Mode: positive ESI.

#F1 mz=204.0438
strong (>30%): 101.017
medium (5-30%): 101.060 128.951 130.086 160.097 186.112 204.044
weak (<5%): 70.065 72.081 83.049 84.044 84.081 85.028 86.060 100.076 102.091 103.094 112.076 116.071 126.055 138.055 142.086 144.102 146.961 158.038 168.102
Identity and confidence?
Candidate ion formulas, none certain: C6H10N3O3S+ (score 0.81, explains 55%). If right, neutral C6H9N3O3S, [M+H]+. Assuming C6H10N3O3S+: main product ions: 158.038 C5H8N3OS+, 101.060 C5H9O2+, 101.017 C3H5N2S+, 100.076 C5H10NO+, 84.081 C5H10N+. tR 0.3 min.

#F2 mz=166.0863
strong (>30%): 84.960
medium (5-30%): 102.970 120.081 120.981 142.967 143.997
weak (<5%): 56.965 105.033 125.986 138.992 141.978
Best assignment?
Ion formula C9H12NO2+; adduct and structure open. Some main peaks are unassigned, so the spectrum may be mixed. tR 1.2 min.

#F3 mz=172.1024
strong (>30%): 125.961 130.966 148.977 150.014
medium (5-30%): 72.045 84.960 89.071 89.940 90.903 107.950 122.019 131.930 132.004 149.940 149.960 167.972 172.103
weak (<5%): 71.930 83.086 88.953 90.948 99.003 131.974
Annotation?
Unassigned. tR 1.5 min.

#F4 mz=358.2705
strong (>30%): 114.091 [C6H12NO+ (*C(=O)CCCCCN)] 228.159 [C12H22NO3+ (*CCCCCC(=O)NCCCCCC(=O)O)] 245.186 [C12H25N2O3+ (*NCCCCCC(=O)NCCCCCC(=O)O)] 358.270 [C18H36N3O4+ precursor]
medium (5-30%): 227.176 [C12H23N2O2+ (*C(=O)CCCCCNC(=O)CCCCCN)] 340.259 [C18H34N3O3+ (loss of H2O)] 341.244 [C18H33N2O4+ (loss of NH3)]
weak (<5%): 83.965 96.081 [C6H10N+] 132.102 [C6H14NO2+ (*NCCCCCC(=O)O)] 209.165 [C12H21N2O+ (loss of C6H15NO3)] 308.033 322.247 [C18H32N3O2+ (loss of 2 H2O)]
Best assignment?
Likely 6-[6-(6-aminohexanoylamino)hexanoylamino]hexanoic acid, NCCCCCC(=O)NCCCCCC(=O)NCCCCCC(=O)O (C18H35N3O4, [M+H]+). (p = 0.71). tR 2.3 min.
Possible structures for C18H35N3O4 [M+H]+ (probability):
- 6-[6-(6-aminohexanoylamino)hexanoylamino]hexanoic acid, NCCCCCC(=O)NCCCCCC(=O)NCCCCCC(=O)O 0.71
- other 0.29

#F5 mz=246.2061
strong (>30%): 246.206 [C13H28NO3+ precursor]
medium (5-30%): 228.197 [C13H26NO2+ (loss of H2O)]
weak (<5%): 70.066 [C4H8N+ (loss of C9H20O3)] 72.096 81.070 [C6H9+ (loss of C7H19NO3)] 86.097 [C5H12N+ (loss of C8H16O3)] 87.064 88.076 [C4H10NO+ (loss of C9H18O2)] 98.971 106.087 [C4H12NO2+ (loss of C9H16O)] 124.087 163.806 166.029 229.198
Best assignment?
Ion formula probably C13H28NO3+. (p = 0.87). tR 2.0 min.

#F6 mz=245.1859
strong (>30%): 114.091 [C6H12NO+ (*C(=O)CCCCCN)] 228.160 [C12H22NO3+ (loss of NH3)] 245.186 [C12H25N2O3+ precursor]
medium (5-30%): 69.070 [C5H9+ (loss of C7H16N2O3)] 84.081 [C5H10N+ (loss of C7H15NO3)] 96.081 [C6H10N+ (loss of C6H15NO3)] 132.102 [C6H14NO2+ (*NCCCCCC(=O)O)] 227.176 [C12H23N2O2+ (loss of H2O)]
weak (<5%): 84.960 104.017 189.829 197.934
Identity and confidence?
Likely N-(6-aminohexanoyl)-6-aminohexanoic acid, NCCCCCC(=O)NCCCCCC(=O)O (C12H24N2O3, [M+H]+). Likely class: Fatty Acyls. (p = 0.74). tR 0.6 min.
Possible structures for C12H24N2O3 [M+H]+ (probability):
- N-(6-aminohexanoyl)-6-aminohexanoic acid, NCCCCCC(=O)NCCCCCC(=O)O 0.74
- other 0.26

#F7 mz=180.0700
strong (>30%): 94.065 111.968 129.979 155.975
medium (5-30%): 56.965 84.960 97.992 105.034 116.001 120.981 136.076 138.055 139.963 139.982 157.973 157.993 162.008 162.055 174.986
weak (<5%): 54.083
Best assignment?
Unknown. tR 2.1 min.

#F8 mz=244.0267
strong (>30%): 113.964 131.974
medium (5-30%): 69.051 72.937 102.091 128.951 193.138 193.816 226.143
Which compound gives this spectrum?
Reads as inorganic or metal-containing ion. (p = 0.80). tR 1.0 min.

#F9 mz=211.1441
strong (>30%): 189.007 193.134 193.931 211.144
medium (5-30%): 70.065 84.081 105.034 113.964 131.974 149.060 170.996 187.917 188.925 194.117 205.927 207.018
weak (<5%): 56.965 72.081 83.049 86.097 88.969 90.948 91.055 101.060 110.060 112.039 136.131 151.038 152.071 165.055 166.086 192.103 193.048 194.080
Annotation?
Ion C11H19N2O2+, likely [M+NH4]+ of C11H15NO2; structure open. Some main peaks are unassigned, so the spectrum may be mixed. tR 0.4 min.

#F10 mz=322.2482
strong (>30%): 209.165 [C12H21N2O+ (loss of C6H11NO)] 322.248 [C18H32N3O2+ precursor]
medium (5-30%): 96.081 [C6H10N+] 113.107 [C6H13N2+] 114.091 [C6H12NO+] 210.167 226.192 [C12H24N3O+ (loss of C6H8O)]
weak (<5%): 86.011 208.180 [C12H22N3+ (loss of C6H10O2)]
Which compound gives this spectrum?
Ion formula probably C18H32N3O2+. (p = 0.83). tR 2.4 min.

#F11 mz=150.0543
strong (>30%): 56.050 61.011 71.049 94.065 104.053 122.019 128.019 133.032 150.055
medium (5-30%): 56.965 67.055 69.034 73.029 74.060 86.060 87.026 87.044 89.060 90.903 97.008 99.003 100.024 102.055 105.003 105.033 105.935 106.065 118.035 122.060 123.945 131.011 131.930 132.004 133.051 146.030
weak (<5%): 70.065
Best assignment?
Ion formula probably C8H8NO2+. tR 0.3 min.

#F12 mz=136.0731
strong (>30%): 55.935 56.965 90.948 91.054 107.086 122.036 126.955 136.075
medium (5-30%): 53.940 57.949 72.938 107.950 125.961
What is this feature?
Reads as inorganic or metal-containing ion. (p = 0.80). tR 0.8 min.

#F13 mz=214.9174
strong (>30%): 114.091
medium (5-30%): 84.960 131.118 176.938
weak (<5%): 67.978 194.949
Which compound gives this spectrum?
No confident match or formula. tR 2.5 min.

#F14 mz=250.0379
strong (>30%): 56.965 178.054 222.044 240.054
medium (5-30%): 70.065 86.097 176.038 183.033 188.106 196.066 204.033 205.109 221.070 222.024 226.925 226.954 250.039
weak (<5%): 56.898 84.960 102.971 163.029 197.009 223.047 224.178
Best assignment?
Reads as calcium adduct ion (CaC10H12NO4+). (p = 0.94). tR 0.5 min.

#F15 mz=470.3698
strong (>30%): 435.333 [C24H43N4O3+ (loss of H2O + NH3)] 453.344 [C24H45N4O4+ (loss of NH3)]
medium (5-30%): 96.081 [C6H10N+] 114.091 [C6H12NO+] 209.165 [C12H21N2O+] 226.192 [C12H24N3O+] 228.159 [C12H22NO3+] 322.248 [C18H32N3O2+ (loss of C6H16N2O2)] 436.336 454.348
weak (<5%): 113.107 227.175 [C12H23N2O2+] 323.254 340.259
Best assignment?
Tentatively O=C1CCCCCNC(=O)CCCCCNC(=O)CCCCCNC(=O)CCCCCN1 (C24H44N4O4, [M+NH4]+). Likely class: Lactams. (p = 0.63). tR 3.0 min.
Possible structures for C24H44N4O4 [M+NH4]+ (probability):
- O=C1CCCCCNC(=O)CCCCCNC(=O)CCCCCNC(=O)CCCCCN1 0.63
- other 0.37

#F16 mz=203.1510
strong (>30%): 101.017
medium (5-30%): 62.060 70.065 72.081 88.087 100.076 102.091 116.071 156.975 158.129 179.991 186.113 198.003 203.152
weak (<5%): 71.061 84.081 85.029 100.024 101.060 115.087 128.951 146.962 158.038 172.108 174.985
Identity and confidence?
Ion formula C8H19N4O2+; adduct and structure open. This scan alone may not settle the call. Some main peaks are unassigned, so the spectrum may be mixed. tR 0.3 min.

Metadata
Organism: Homo sapiens
Mass spectrometer: Q Exactive
Preparation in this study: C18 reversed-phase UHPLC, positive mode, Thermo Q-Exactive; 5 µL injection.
Sample: method: C18 reversed-phase, positive mode, Q Exactive; time: 16:00
Data set: SEED - - part 1 Jan 2018
